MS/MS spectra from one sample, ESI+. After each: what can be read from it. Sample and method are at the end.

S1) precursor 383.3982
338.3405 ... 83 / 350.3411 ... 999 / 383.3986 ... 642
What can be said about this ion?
C24H51N2O+; most likely C24H50N2O as [M+H]+. No structure assigned. RT 269 s.

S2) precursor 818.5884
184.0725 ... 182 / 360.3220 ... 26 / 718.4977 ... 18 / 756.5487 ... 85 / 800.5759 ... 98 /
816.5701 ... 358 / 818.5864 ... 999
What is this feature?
Best ion formula, uncertain: C44H85NO10P+. Estimated probability 0.55. RT 271 s.
Peak formulas, by exact mass: 184.0725 C5H15NO4P+ | 718.4977 C38H73NO9P+ | 756.5487 C42H79NO8P+ loss of C2H6O2 | 800.5759 C44H83NO9P+ loss of H2O | 818.5864 C44H85NO10P+ (precursor)

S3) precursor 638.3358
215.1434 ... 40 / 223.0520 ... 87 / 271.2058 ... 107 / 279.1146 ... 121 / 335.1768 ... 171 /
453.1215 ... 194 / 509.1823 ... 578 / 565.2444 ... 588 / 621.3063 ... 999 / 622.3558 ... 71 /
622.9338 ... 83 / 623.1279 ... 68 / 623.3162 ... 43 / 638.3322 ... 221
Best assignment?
Best ion formula, uncertain: C33H54NO7P2+. Estimated probability 0.59. RT 281 s.
Peak formulas, by exact mass: 271.2058 C19H27O+ | 453.1215 C21H27O7P2+ | 509.1823 C25H35O7P2+ | 565.2444 C29H43O7P2+ loss of C4H11N | 621.3063 C33H51O7P2+ loss of NH3 | 638.3322 C33H54NO7P2+ (precursor)
Chance of each structure for C33H50O7P2 [M+NH4]+: 0.39 CC(C)(C)c1ccc(OP2OCC3(CO2)COP(=O)(Oc2ccc(C(C)(C)C)cc2C(C)(C)C)OC3)c(C(C)(C)C)c1 | 0.61 none of these

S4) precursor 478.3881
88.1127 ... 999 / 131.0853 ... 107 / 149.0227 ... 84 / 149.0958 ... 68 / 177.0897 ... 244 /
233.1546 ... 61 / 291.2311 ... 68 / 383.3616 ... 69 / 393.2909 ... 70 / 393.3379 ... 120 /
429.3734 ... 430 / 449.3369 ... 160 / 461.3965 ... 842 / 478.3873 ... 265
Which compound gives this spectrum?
Best ion formula, uncertain: C29H52NO4+. Estimated probability 0.55. RT 309 s.
Peak formulas, by exact mass: 88.1127 C5H14N+ | 131.0853 C10H11+ | 149.0227 C8H5O3+ | 149.0958 C10H13O+ | 177.0897 C11H13O2+ | 233.1546 C15H21O2+ | 291.2311 C19H31O2+ | 478.3873 C29H52NO4+ (precursor)

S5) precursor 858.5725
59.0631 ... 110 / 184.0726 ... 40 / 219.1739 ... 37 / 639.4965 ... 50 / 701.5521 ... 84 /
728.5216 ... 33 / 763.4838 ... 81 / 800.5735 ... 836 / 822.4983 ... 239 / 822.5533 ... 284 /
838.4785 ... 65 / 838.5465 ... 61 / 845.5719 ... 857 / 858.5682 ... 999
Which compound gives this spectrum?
Best ion formula, uncertain: C50H76N5O7+. This ion alone may not settle the call. Estimated probability 0.70. RT 321 s.
Peak formulas, by exact mass: 219.1739 C15H23O+ | 763.4838 C47H63N4O5+ loss of C3H13NO2 | 800.5735 C48H74N5O5+ loss of C2H2O2 | 822.5533 C50H72N5O5+ loss of 2 H2O | 858.5682 C50H76N5O7+ (precursor)

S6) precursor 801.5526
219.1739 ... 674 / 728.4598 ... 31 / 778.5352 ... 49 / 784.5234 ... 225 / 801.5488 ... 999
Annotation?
[M+NH4]+ of C48H69N3O6; best candidate, uncertain: Irganox 3114, CC(C)(C)c1cc(Cn2c(=O)n(Cc3cc(C(C)(C)C)c(O)c(C(C)(C)C)c3)c(=O)n(Cc3cc(C(C)(C)C)c(O)c(C(C)(C)C)c3)c2=O)cc(C(C)(C)C)c1O. Likely class: Benzene and substituted derivatives. Estimated probability 0.65. RT 337 s.
Peak formulas, by exact mass: 219.1739 C15H23O+ | 728.4598 C44H62N3O6+ loss of C4H11N | 784.5234 C48H70N3O6+ loss of NH3 | 801.5488 C48H73N4O6+ (precursor)
Chance of each structure for C48H69N3O6 [M+NH4]+: 0.65 Irganox 3114, CC(C)(C)c1cc(Cn2c(=O)n(Cc3cc(C(C)(C)C)c(O)c(C(C)(C)C)c3)c(=O)n(Cc3cc(C(C)(C)C)c(O)c(C(C)(C)C)c3)c2=O)cc(C(C)(C)C)c1O | 0.35 none of these

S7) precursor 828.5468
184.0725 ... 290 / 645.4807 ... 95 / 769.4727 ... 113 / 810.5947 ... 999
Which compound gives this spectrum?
Best ion formula, uncertain: C48H79NO8P+. RT 353 s.

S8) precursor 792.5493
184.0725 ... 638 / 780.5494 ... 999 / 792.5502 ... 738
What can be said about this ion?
C45H79NO8P+; most likely C45H78NO8P as [M+H]+. No structure assigned. Likely class: Glycerophospholipids. Estimated probability 0.81. RT 357 s.
Peak formulas, by exact mass: 184.0725 C5H15NO4P+ | 792.5502 C45H79NO8P+ (precursor)

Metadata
Run type: pooled QC
Dataset: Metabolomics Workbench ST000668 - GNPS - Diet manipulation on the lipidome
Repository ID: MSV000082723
